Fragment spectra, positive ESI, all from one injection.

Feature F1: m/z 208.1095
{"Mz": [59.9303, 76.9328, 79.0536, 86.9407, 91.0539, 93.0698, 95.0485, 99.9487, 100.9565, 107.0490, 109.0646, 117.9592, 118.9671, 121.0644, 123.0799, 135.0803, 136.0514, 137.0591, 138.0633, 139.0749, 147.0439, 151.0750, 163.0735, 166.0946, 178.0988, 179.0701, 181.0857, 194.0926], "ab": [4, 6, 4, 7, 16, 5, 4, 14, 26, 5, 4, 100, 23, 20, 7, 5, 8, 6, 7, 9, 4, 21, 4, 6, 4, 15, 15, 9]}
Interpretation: Small ions: 135.0803 C9H11O+, 121.0644 C8H9O+, 107.0490 C7H7O+, 91.0539 C7H7+. Often a marker: 91.0539 (benzyl or tropylium); isomers are possible. RT 11.5 min.

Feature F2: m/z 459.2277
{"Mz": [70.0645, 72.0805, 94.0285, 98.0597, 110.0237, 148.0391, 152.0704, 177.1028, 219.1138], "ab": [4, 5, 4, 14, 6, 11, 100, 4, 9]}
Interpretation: Ion C28H31N2O4+, likely [2M+H]+ of C14H15NO2; structure open. Another ion of the same compound would help confirm this. RT 11.5 min.
Peak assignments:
152.0704 C8H10NO2+
148.0391 C8H6NO2+
110.0237 C5H4NO2+
98.0597 C5H8NO+
94.0285 C5H4NO+
72.0805 C4H10N+

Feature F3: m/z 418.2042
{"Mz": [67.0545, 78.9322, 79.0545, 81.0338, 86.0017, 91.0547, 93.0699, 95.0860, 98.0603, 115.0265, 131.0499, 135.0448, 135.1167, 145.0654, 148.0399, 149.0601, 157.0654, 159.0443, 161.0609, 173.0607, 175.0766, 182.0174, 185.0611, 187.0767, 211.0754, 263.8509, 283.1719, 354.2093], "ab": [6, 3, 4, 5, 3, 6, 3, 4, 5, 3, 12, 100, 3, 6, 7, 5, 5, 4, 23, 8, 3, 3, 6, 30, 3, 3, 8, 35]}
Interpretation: Small ions: 98.0603 C5H8NO+, 81.0338 C5H5O+, 67.0545 C5H7+. RT 11.0 min.

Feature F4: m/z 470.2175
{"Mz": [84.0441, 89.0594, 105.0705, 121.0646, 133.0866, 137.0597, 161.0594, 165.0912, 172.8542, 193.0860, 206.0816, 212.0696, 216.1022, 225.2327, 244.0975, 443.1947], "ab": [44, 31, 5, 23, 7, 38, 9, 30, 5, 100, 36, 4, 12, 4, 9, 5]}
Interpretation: Ion C26H32NO7+, likely [M+H]+ of C26H31NO7; structure open. RT 11.4 min.
Peak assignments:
216.1022 C13H14NO2+
212.0696 C13H10NO2+
206.0816 C11H12NO3+
193.0860 C11H13O3+
165.0912 C10H13O2+
161.0594 C10H9O2+
137.0597 C8H9O2+
121.0646 C8H9O+
105.0705 C8H9+
84.0441 C4H6NO+

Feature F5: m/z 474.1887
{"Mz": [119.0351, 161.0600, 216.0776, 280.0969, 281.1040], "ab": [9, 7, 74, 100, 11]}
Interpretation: Ion formula probably C26H29NNaO6+. RT 11.4 min.
Peak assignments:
281.1040 C17H15NO3+•
280.0969 C17H14NO3+
216.0776 C14H11NNa+
161.0600 C10H9O2+

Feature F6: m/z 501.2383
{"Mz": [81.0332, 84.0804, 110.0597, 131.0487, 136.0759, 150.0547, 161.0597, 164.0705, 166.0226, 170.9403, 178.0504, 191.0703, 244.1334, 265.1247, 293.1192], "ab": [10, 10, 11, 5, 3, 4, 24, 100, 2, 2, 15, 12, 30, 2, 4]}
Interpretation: Small ions: 110.0597 C6H8NO+, 84.0804 C5H10N+, 81.0332 C5H5O+. RT 11.2 min.

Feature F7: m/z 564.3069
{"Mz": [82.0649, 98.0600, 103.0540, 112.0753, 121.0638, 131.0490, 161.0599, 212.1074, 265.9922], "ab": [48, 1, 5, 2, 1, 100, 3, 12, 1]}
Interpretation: Small ions: 103.0540 C8H7+, 82.0649 C5H8N+. RT 11.4 min.

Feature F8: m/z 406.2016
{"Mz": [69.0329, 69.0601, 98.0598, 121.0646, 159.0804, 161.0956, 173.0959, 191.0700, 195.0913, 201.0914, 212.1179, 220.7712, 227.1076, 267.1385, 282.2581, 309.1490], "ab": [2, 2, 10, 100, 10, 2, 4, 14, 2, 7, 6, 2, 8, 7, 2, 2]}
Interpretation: Small ions: 121.0646 C8H9O+, 98.0598 C5H8NO+. RT 11.6 min.

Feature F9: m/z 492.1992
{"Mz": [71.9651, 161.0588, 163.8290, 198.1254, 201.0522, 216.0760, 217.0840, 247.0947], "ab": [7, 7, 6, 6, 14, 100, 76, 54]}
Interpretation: Ion C26H31NNaO7+, likely [M+Na]+ of C26H31NO7; structure open. Another ion of the same compound would help confirm this. RT 11.4 min.
Peak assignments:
217.0840 C11H14NaO3+
216.0760 C11H13NaO3+•
201.0522 C10H10NaO3+
198.1254 C12H17NNa+
161.0588 C10H9O2+

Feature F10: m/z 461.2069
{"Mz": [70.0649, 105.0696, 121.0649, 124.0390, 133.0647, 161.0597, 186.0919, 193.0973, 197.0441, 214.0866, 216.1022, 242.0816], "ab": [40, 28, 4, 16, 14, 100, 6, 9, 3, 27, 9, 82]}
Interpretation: Ion formula probably C27H29N2O5+. RT 11.1 min.
Peak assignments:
242.0816 C14H12NO3+
216.1022 C13H14NO2+
214.0866 C13H12NO2+
193.0973 C10H13N2O2+
186.0919 C12H12NO+
161.0597 C10H9O2+
133.0647 C9H9O+
124.0390 C6H6NO2+
105.0696 C8H9+
70.0649 C4H8N+

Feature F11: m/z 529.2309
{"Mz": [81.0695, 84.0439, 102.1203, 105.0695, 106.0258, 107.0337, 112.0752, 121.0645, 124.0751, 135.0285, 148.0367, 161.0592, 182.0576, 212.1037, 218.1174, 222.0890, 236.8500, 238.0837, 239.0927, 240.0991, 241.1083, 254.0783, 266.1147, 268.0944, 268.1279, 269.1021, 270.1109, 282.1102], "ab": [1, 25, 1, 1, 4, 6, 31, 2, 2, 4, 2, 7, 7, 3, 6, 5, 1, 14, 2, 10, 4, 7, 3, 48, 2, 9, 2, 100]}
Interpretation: Small ions: 112.0752 C6H10NO+, 107.0337 C3H7O4+, 84.0439 C4H6NO+. Often a marker: 84.0439 (glutamate or glutamine fragment); isomers are possible. RT 11.1 min.

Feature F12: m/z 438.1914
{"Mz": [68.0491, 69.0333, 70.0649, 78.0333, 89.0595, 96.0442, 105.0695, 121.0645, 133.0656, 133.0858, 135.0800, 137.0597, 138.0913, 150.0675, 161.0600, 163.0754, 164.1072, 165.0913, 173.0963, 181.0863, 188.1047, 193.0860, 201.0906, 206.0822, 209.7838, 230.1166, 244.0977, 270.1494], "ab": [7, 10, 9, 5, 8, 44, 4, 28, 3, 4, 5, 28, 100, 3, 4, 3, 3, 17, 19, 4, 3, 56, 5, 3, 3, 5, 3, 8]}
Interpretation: Small ions: 138.0913 C8H12NO+, 137.0597 C8H9O2+, 121.0645 C8H9O+, 96.0442 C5H6NO+, 89.0595 C4H9O2+, 70.0649 C4H8N+, 69.0333 C4H5O+, 68.0491 C4H6N+. RT 11.3 min.

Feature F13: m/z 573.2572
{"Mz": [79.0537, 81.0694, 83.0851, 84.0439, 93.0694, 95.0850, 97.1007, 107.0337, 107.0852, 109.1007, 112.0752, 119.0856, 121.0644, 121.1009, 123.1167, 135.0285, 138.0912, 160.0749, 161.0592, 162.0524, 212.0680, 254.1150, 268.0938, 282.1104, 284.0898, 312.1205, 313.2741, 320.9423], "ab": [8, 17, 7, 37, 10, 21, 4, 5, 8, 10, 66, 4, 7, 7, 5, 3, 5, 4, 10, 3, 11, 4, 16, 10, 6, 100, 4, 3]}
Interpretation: Candidate ion formulas, none certain: C31H38N2NaO7+ 0.13. Small ions: 138.0912 C8H12NO+, 123.1167 C9H15+, 121.1009 C9H13+, 121.0644 C8H9O+, 112.0752 C6H10NO+, 109.1007 C8H13+, 107.0852 C8H11+, 95.0850 C7H11+, 93.0694 C7H9+, 84.0439 C4H6NO+, 83.0851 C6H11+, 81.0694 C6H9+, 79.0537 C6H7+. Often a marker: 84.0439 (glutamate or glutamine fragment); isomers are possible. RT 11.5 min.

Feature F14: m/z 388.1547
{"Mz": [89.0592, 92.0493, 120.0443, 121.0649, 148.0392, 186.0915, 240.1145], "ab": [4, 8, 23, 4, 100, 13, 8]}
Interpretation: Candidate ion formulas, none certain: C24H22NO4+ 0.90. Assuming C24H22NO4+: main product ions: 186.0915 C12H12NO+, 148.0392 C8H6NO2+, 121.0649 C8H9O+, 120.0443 C7H6NO+, 92.0493 C6H6N+. RT 11.5 min.

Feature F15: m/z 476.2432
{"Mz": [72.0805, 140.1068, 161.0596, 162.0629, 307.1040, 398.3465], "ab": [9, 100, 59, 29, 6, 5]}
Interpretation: Small ions: 140.1068 C8H14NO+, 72.0805 C4H10N+. RT 11.3 min.

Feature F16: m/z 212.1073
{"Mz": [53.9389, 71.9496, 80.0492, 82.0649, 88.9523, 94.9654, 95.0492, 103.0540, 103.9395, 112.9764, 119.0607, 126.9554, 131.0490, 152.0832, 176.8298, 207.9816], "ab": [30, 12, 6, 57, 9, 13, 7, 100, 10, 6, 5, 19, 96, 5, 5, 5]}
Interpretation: Candidate ion formulas, none certain: C14H14NO+ 0.92. Assuming C14H14NO+: main product ions: 131.0490 C9H7O+, 103.0540 C8H7+, 95.0492 C6H7O+, 82.0649 C5H8N+, 80.0492 C5H6N+. RT 11.2 min.

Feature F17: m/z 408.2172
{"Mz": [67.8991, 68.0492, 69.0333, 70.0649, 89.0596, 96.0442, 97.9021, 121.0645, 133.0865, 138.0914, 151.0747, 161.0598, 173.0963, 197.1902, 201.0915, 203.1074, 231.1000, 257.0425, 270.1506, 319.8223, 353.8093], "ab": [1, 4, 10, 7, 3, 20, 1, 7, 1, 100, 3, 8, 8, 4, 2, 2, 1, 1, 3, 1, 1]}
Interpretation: Ion formula probably C25H30NO4+. RT 11.1 min.
Peak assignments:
173.0963 C12H13O+
161.0598 C10H9O2+
138.0914 C8H12NO+
121.0645 C8H9O+
96.0442 C5H6NO+
70.0649 C4H8N+
69.0333 C4H5O+

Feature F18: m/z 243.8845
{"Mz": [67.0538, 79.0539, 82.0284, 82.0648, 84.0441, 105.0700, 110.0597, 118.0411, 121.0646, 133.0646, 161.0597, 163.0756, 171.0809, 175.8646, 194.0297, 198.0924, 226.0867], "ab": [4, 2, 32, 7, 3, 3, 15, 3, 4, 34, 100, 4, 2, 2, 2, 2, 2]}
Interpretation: Not annotated. RT 11.6 min.

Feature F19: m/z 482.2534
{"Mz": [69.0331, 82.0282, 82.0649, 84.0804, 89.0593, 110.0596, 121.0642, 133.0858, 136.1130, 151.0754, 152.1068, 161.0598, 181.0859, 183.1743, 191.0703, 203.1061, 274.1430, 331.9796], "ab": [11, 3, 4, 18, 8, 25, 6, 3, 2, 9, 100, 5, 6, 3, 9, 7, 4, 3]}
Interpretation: Ion formula probably C28H36NO6+. RT 10.9 min.
Peak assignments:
203.1061 C13H15O2+
191.0703 C11H11O3+
181.0859 C10H13O3+
161.0598 C10H9O2+
152.1068 C9H14NO+
151.0754 C9H11O2+
121.0642 C8H9O+
110.0596 C6H8NO+
84.0804 C5H10N+
82.0649 C5H8N+
69.0331 C4H5O+

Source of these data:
Source: Piper
MS platform: Orbitrap ID-X
Preparation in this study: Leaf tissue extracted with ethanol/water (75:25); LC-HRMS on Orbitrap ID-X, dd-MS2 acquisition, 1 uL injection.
Material: leaf
Method: LC-HRMS Orbitrap ID-X, dd-MS2, 1 uL injection
Extract: ethanol/water 75:25
Dataset: Piper Plants LC-HRMS Screening
